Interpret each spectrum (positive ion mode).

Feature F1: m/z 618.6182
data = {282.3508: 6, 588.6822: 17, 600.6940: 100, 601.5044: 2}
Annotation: Likely inorganic or metal-containing ion. A better scan would help confirm this. It comes off at 24.9 min.

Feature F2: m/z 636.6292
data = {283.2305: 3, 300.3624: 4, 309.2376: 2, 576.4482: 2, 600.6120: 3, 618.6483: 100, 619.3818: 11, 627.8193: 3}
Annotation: Ion formula probably C41H82NO3+. Another ion of the same compound would help confirm this. Some main peaks are unassigned, so the spectrum may be mixed. It comes off at 24.9 min.

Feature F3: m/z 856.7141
data = {184.0600: (100, "C8H10NO4+"), 573.5505: 2, 594.5194: 3, 599.5560: (11, "C37H76O3P+"), 600.5411: 6, 601.5831: 2, 715.7580: 3, 796.6942: (5, "C48H95NO5P+ (C2H4O2 lost)"), 797.6741: 2, 837.8315: 7, 838.8304: 12, 839.7917: 4}
Annotation: Ion C50H99NO7P+, likely [M+H]+ of C50H98NO7P; structure open. A better scan would help confirm this. It comes off at 25.0 min.

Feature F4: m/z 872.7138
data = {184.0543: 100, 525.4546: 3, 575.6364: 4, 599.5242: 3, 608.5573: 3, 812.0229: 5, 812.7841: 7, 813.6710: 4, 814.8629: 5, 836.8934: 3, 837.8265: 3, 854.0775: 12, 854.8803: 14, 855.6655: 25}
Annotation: Ion formula probably C50H99NO8P+. A better scan would help confirm this. It comes off at 25.0 min.

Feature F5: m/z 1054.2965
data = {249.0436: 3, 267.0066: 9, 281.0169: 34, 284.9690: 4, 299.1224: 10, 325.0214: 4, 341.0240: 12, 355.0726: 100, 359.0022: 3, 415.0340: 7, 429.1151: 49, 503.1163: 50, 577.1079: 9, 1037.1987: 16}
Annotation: Likely siloxane background ion. A better scan would help confirm this. It comes off at 25.1 min.

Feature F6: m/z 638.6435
data = {266.2848: (16, "C18H36N+"), 270.2796: 3, 283.2638: (30, "C18H35O2+"), 284.2953: (31, "C18H38NO+"), 302.3059: (7, "C18H40NO2+"), 311.2948: (30, "C20H39O2+"), 354.3738: (15, "C23H48NO+"), 602.6255: (7, "C41H80NO+ (2 H2O lost)"), 620.6349: (100, "C41H82NO2+ (H2O lost)")}
Annotation: Likely the lipid Cer 41:0;O2 (C41H83NO3, [M+H]+). It comes off at 25.2 min.

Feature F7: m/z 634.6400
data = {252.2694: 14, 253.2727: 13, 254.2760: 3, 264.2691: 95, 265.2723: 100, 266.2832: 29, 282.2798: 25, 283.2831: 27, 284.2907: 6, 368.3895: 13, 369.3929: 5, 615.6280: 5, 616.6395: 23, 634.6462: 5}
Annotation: Ion formula probably C42H82NO2+. The selected precursor is its M+2 isotope peak. It comes off at 25.3 min.

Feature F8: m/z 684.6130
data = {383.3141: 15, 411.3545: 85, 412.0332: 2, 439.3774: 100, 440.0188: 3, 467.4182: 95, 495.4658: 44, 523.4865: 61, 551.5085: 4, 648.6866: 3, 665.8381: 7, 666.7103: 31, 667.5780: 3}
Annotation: Composition C41H82NO6+; not identified further. It comes off at 25.3 min.

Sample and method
Mass spectrometer: LTQ Velos ETD
Method: LC-MS/MS lipidomics positive mode
Run type: pooled QC
Project: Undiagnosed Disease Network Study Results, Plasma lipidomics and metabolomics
